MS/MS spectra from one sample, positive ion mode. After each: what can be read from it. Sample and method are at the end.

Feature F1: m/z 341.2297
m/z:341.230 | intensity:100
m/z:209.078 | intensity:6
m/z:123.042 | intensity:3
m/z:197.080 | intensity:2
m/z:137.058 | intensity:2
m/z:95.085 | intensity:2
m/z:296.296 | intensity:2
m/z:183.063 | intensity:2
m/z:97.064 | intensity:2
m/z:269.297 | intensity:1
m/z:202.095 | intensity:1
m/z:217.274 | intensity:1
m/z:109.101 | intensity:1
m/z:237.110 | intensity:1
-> Best ion formula, uncertain: C17H34NaO5+. This scan alone may not settle the call. Retention 650 s.

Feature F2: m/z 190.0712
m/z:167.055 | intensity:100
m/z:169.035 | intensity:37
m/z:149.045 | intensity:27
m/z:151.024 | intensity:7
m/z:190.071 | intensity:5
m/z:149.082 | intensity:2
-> Reads as siloxane background ion. Retention 655 s.

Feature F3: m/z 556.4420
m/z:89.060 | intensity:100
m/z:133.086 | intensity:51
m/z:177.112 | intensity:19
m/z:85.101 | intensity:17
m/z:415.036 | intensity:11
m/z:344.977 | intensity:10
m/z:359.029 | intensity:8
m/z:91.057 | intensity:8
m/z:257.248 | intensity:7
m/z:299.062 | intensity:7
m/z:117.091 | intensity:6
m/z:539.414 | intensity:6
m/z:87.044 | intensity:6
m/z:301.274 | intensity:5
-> Tentatively Octaethylene glycol monododecyl ether, CCCCCCCCCCCCOCCOCCOCCOCCOCCOCCOCCOCCO or a related isomer (C28H58O9, [M+NH4]+). Likely class: Organooxygen compounds. Retention 652 s.
Annotated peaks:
  85.101 C6H13+
  87.044 C4H7O2+
  89.060 C4H9O2+
  117.091 C6H13O2+
  133.086 C6H13O3+
  177.112 C8H17O4+
  257.248 C16H33O2+
  301.274 C18H37O3+
  539.414 C28H59O9+
Candidates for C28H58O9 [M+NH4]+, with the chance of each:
  Octaethylene glycol monododecyl ether, CCCCCCCCCCCCOCCOCCOCCOCCOCCOCCOCCOCCO: 57%
  not listed: 43%

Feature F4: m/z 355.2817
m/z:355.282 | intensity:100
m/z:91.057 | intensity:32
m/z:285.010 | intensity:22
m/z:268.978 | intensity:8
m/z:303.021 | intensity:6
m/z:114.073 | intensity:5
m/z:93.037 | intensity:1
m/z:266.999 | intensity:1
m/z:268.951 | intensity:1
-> The ion is C19H40NaO4+. Another ion of the same compound would help confirm this. Retention 657 s.

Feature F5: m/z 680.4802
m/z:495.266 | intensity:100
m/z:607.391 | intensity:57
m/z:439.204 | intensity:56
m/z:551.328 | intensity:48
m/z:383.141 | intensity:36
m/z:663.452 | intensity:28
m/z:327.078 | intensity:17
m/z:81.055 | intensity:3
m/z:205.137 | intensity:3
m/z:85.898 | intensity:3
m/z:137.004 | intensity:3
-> Likely Tris(2,4-di-tert-butylphenyl)phosphate, CC(C)(C)c1ccc(OP(=O)(Oc2ccc(C(C)(C)C)cc2C(C)(C)C)Oc2ccc(C(C)(C)C)cc2C(C)(C)C)c(C(C)(C)C)c1 (C42H63O4P, [M+NH4]+). Likely class: Organic phosphoric acids and derivatives. Retention 653 s.
Annotated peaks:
  327.078 C18H16O4P+
  383.141 C22H24O4P+
  439.204 C26H32O4P+
  495.266 C30H40O4P+
  551.328 C34H48O4P+
  607.391 C38H56O4P+
  663.452 C42H64O4P+
Candidates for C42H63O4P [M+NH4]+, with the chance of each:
  Tris(2,4-di-tert-butylphenyl)phosphate, CC(C)(C)c1ccc(OP(=O)(Oc2ccc(C(C)(C)C)cc2C(C)(C)C)Oc2ccc(C(C)(C)C)cc2C(C)(C)C)c(C(C)(C)C)c1: 84%
  not listed: 16%

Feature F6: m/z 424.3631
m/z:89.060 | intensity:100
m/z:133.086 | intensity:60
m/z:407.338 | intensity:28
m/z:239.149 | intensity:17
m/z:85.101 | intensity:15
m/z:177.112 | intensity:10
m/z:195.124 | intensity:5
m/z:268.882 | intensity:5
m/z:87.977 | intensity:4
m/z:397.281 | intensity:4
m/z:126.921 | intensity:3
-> Likely Laureth-5, CCCCCCCCCCCCOCCOCCOCCOCCOCCO or a close isomer (C22H46O6, [M+NH4]+). Retention 656 s.
Annotated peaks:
  85.101 C6H13+
  195.124 C8H19O5+
  239.149 C10H23O6+
  407.338 C22H47O6+
Candidates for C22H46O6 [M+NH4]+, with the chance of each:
  Laureth-5, CCCCCCCCCCCCOCCOCCOCCOCCOCCO: 81%
  not listed: 19%

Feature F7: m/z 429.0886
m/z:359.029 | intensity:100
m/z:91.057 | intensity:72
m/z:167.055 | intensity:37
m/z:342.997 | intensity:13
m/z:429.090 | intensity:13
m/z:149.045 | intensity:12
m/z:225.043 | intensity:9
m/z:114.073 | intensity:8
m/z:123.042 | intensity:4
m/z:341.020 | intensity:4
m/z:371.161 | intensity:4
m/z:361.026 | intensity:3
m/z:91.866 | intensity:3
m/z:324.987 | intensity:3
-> Reads as siloxane background ion. Retention 651 s.

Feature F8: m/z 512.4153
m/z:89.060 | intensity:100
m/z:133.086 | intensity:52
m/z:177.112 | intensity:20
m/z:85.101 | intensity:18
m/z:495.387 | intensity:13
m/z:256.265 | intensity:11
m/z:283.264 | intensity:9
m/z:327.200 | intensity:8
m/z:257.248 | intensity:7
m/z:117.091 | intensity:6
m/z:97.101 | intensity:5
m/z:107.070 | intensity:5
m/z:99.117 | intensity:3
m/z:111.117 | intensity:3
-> Tentatively Dodecylheptaglycol, CCCCCCCCCCCCOCCOCCOCCOCCOCCOCCOCCO or a related isomer (C26H54O8, [M+NH4]+). Likely class: Organooxygen compounds. Retention 654 s.
Annotated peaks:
  85.101 C6H13+
  89.060 C4H9O2+
  97.101 C7H13+
  107.070 C4H11O3+
  117.091 C6H13O2+
  133.086 C6H13O3+
  177.112 C8H17O4+
  256.265 C16H34NO+
  257.248 C16H33O2+
  327.200 C14H31O8+
Candidates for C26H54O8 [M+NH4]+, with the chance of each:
  Dodecylheptaglycol, CCCCCCCCCCCCOCCOCCOCCOCCOCCOCCOCCO: 69%
  not listed: 31%

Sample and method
Source given for the study: environmental samples
Mass spectrometer: Q Exactive
Preparation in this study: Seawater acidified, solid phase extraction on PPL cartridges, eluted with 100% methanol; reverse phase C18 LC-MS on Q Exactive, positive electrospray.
Sample metadata: method: C18 reverse phase, Q Exactive, positive ESI; extract: solid phase extraction (PPL), methanol; setting: oxycline; material: dissolved organic matter from seawater (PPL extract)
Study: Lab ETNP 2017 and 2018
